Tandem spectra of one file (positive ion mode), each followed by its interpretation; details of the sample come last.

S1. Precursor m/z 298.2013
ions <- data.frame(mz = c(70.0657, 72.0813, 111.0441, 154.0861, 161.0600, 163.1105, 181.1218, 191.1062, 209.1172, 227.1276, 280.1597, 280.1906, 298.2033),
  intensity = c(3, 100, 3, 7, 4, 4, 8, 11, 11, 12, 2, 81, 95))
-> Mass differences fit H2O to 280.1906. Small ions: 154.0861 C8H12NO2+. Observed at 9.5 min.

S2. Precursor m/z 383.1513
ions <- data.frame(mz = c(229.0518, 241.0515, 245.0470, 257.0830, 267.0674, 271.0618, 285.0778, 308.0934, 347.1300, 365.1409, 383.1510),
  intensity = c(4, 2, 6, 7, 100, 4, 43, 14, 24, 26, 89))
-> Tentative formulas, best first: C20H20FN4O3+, score 0.26. Mass differences fit H2O to 365.1409, 2 H2O to 347.1300. Observed at 9.9 min.

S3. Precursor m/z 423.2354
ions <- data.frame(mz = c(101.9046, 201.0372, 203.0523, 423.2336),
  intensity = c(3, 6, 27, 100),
  ion = c(NA, "C6H10NaO6+", "C6H12NaO6+", "C21H36NaO7+ precursor"))
-> Ion formula probably C21H36NaO7+. Confidence 0.54. Observed at 9.4 min.
Candidates for C21H36O7 [M+Na]+, with the chance of each: Atractyloside C, C=C1CC(O)CC2(C)CCC(C(C)(C)OC3OC(CO)C(O)C(O)C3O)CC12 (0.11); something else (0.89)

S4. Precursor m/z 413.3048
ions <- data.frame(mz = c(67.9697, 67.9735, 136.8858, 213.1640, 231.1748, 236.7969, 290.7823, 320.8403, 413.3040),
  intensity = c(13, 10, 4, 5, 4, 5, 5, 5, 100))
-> Composition C27H41O3+; not identified further. This scan alone may not settle the call. Observed at 9.6 min.

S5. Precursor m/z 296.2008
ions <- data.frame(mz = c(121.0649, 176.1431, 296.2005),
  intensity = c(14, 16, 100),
  ion = c("C8H9O+ (C12H17N lost)", "C12H18N+ (C8H8O lost)", "C20H26NO+ precursor"))
-> Composition C20H26NO+; not identified further. Confidence 0.99. Observed at 9.3 min.

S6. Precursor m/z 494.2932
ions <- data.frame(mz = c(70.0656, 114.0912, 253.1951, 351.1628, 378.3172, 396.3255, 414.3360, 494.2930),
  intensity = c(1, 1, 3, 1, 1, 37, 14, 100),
  ion = c(NA, NA, "C19H25+", NA, NA, "C27H42NO+ (H2O4S lost)", "C27H44NO2+ (SO3 lost)", "C27H44NO5S+ precursor"))
-> Likely formula C27H43NO5S ([M+H]+, ion C27H44NO5S+). Confidence 0.85. Observed at 10.1 min.
Candidates for C27H43NO5S [M+H]+, with the chance of each: CC1CCC2(NC1)OC1CC3C4CC=C5CC(OS(=O)(=O)O)CCC5(C)C4CCC3(C)C1C2C (in silico) (0.14); something else (0.86)

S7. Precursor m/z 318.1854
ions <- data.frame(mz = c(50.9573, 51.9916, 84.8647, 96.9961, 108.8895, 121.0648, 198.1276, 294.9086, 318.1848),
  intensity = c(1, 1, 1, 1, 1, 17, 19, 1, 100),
  ion = c(NA, NA, NA, NA, NA, "C8H9O+ (C14H15N lost)", "C14H16N+ (C8H8O lost)", NA, "C22H24NO+ precursor"))
-> Likely formula C22H23NO ([M+H]+, ion C22H24NO+). Confidence 0.71. Observed at 9.4 min.

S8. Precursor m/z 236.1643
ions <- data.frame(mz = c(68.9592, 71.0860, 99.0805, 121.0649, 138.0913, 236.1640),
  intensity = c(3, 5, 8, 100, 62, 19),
  ion = c(NA, "C5H11+ (C9H11NO2 lost)", "C6H11O+ (C8H11NO lost)", "C8H9O+ (C6H13NO lost)", "C8H12NO+ (C6H10O lost)", "C14H22NO2+ precursor"))
-> Tentatively N-hexanoyltyramine, CCCCCC(=O)NCCc1ccc(O)cc1 (C14H21NO2, [M+H]+). Confidence 0.50. Observed at 9.9 min.
Candidates for C14H21NO2 [M+H]+, with the chance of each: N-hexanoyltyramine, CCCCCC(=O)NCCc1ccc(O)cc1 (0.50); something else (0.50)

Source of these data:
Species: Solanum
Acquired on: Q Exactive Plus
Preparation in this study: Herbarium plant material extracted; LC-MS/MS on Q Exactive Plus in positive mode.
Sample metadata: method: positive mode, Q Exactive Plus; material: herbarium plant specimen
Dataset: RFA Herbarium Solanum samples 2018
Repository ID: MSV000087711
